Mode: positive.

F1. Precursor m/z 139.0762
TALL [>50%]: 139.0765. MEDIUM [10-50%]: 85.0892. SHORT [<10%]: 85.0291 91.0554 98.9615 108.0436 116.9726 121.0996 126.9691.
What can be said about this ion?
Tentative composition C8H11O2+. A better scan would help confirm this. It comes off at 9.0 min.

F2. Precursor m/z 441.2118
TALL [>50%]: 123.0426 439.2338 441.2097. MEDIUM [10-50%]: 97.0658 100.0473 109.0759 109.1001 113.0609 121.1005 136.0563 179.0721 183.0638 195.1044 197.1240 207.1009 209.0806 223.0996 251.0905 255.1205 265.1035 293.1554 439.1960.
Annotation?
Fragments with one fitting formula: 113.0609 C6H9O2+, 109.0759 C6H9N2+, 97.0658 C6H9O+. It comes off at 9.2 min.

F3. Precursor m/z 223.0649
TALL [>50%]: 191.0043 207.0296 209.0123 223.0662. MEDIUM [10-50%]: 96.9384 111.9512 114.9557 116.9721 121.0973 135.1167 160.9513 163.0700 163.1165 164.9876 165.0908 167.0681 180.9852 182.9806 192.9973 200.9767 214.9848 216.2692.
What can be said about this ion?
Unknown. It comes off at 9.2 min.

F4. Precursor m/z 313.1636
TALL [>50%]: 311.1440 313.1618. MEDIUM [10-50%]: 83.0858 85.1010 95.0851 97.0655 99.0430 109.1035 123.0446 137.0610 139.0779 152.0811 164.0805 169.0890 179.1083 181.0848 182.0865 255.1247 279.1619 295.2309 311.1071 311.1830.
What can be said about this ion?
Tentative composition C14H26NaO6+. The call may need more than this one scan. It comes off at 9.2 min.

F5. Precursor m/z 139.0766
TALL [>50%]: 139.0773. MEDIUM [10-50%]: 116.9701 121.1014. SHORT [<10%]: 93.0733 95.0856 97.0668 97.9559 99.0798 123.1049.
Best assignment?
Losses from the precursor: C2H2O to 97.0668, CO2 to 95.0856. Fragments with one fitting formula: 95.0856 C7H11+. It comes off at 9.0 min.

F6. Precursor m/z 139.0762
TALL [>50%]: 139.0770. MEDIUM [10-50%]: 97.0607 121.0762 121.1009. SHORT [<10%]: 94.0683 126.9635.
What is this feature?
Tentative composition C8H11O2+. A better scan would help confirm this. It comes off at 9.0 min.

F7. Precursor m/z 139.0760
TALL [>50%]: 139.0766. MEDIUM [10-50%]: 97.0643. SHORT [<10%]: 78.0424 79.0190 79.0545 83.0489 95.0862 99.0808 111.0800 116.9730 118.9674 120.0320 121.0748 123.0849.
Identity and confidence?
Likely formula C8H10O2 ([M+H]+, ion C8H11O2+). It comes off at 9.0 min.
Ranked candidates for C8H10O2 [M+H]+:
0.29 3-Acetyl-2,5-dimethylfuran, CC(=O)c1cc(C)oc1C
0.07 3a-methyl-4,6a-dihydro-3H-cyclopenta[b]furan-2-one, CC12CC=CC1OC(=O)C2
0.05 2-methyl-8-oxabicyclo[3.2.1]oct-6-en-3-one, CC1C(=O)CC2C=CC1O2
0.59 something else
Annotated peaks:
79.0190 C5H3O+ loss of C3H8O
79.0545 C6H7+ loss of C2H4O2
83.0489 C5H7O+ loss of C3H4O
95.0862 C7H11+ loss of CO2
97.0643 C6H9O+ loss of C2H2O
111.0800 C7H11O+ loss of CO
139.0766 precursor

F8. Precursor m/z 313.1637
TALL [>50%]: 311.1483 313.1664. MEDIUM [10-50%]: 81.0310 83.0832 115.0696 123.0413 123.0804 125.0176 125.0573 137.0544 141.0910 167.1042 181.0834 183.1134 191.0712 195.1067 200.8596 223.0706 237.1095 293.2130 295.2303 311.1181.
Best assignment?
Losses from the precursor: C6H10O4 to 167.1042. It comes off at 9.0 min.

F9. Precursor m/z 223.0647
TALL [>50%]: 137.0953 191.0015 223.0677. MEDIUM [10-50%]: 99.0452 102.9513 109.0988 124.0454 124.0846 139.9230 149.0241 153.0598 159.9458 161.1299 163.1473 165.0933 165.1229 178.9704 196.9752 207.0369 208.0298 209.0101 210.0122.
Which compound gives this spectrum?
Fragments with one fitting formula: 99.0452 C5H7O2+. It comes off at 9.2 min.

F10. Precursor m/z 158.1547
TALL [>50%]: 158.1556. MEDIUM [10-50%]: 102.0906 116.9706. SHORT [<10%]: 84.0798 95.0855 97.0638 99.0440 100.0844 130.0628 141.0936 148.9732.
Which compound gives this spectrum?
Tentative composition C9H20NO+. A better scan would help confirm this. It comes off at 9.2 min.

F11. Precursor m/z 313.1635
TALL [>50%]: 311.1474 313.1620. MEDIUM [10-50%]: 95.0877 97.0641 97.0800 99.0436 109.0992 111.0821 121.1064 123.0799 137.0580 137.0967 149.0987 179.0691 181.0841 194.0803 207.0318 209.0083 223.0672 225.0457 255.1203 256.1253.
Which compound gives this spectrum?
Fragments with one fitting formula: 137.0967 C9H13O+. It comes off at 9.0 min.

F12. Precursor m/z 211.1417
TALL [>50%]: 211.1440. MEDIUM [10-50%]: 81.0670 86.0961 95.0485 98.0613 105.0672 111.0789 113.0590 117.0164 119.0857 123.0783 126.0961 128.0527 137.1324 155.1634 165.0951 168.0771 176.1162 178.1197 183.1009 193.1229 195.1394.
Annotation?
Fragments with one fitting formula: 86.0961 C5H12N+. It comes off at 9.2 min.

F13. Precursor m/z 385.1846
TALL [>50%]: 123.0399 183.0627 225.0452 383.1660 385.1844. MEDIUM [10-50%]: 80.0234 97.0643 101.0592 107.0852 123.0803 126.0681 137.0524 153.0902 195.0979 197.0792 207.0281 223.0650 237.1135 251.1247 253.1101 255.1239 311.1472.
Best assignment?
Tentative composition C19H29O8+. A better scan would help confirm this. Some main peaks are unassigned, so the spectrum may be mixed. It comes off at 9.2 min.

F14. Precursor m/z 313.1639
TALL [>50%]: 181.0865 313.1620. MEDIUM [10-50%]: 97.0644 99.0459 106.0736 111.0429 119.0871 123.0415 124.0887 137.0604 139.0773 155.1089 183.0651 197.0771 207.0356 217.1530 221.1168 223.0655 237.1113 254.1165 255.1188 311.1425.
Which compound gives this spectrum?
No annotation. It comes off at 9.2 min.

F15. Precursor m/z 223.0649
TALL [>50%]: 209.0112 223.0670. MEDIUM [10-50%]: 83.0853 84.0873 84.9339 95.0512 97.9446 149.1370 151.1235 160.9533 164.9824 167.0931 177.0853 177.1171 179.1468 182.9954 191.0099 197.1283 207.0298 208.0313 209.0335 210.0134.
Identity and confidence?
Fragments with one fitting formula: 83.0853 C6H11+. It comes off at 9.2 min.

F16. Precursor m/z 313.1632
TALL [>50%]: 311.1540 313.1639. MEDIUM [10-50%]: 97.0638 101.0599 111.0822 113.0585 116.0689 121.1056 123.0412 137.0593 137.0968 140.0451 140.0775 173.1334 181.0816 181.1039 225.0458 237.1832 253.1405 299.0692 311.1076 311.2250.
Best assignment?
Losses from the precursor: C2H4O2 to 253.1405. Fragments with one fitting formula: 173.1334 C13H17+, 140.0451 C5H6N3O2+, 137.0968 C9H13O+. It comes off at 9.1 min.

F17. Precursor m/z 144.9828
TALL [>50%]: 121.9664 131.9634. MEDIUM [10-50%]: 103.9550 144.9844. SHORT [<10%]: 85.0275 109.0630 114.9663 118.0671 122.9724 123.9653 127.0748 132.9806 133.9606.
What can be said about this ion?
Likely inorganic or metal-containing ion. It comes off at 9.0 min.

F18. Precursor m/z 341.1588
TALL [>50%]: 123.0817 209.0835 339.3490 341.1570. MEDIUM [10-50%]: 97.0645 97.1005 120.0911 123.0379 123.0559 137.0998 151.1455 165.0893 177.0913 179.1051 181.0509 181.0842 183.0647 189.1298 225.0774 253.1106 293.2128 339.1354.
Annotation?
Tentative composition C16H22N4NaO3+. Another ion of the same compound would help confirm this. It comes off at 9.0 min.
Annotated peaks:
97.0645 C6H9O+
97.1005 C7H13+
123.0559 C6H7N2O+
165.0893 C8H14NaO2+
177.0913 C11H13O2+
179.1051 C9H16NaO2+
181.0842 C8H14NaO3+
183.0647 C8H8N4Na+
209.0835 C14H11NO+•
225.0774 C12H12NNaO2+•
341.1570 precursor

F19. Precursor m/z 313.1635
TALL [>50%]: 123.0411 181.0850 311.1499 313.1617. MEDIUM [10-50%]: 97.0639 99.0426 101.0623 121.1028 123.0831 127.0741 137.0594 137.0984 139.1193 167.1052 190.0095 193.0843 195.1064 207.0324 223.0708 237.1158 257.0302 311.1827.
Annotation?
Losses from the precursor: C6H10O4 to 167.1052. It comes off at 9.1 min.

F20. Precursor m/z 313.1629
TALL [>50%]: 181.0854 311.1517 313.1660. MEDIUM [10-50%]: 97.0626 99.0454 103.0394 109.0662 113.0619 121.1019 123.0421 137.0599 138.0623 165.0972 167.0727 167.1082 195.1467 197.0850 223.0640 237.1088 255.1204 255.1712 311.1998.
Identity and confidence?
Fragments with one fitting formula: 121.1019 C9H13+, 103.0394 C4H7O3+. It comes off at 9.2 min.

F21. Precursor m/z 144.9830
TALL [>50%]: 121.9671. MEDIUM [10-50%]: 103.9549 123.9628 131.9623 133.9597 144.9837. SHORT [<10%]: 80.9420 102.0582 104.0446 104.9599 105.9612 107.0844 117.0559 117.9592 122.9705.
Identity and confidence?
Likely inorganic or metal-containing ion. It comes off at 9.0 min.

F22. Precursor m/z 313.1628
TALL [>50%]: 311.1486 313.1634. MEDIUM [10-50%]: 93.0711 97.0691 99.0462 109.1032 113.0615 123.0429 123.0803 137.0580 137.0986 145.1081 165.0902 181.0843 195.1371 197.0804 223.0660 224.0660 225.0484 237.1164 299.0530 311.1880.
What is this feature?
Tentative composition C14H26NaO6+. The call may need more than this one scan. It comes off at 9.1 min.

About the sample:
Sample origin: Eggerthella lenta
MS platform: maXis
Study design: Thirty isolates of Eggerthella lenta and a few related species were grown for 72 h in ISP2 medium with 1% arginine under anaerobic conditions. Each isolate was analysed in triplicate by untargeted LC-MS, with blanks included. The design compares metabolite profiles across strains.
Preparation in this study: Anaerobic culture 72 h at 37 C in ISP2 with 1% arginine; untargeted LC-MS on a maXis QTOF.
Medium: ISP2 with 1% arginine
Time: 72 h
Strain: 326I6NA
Method: maXis
Setting: anaerobic, 37 C
Project: UCSF E lenta cultures of 30 isolates
Accession: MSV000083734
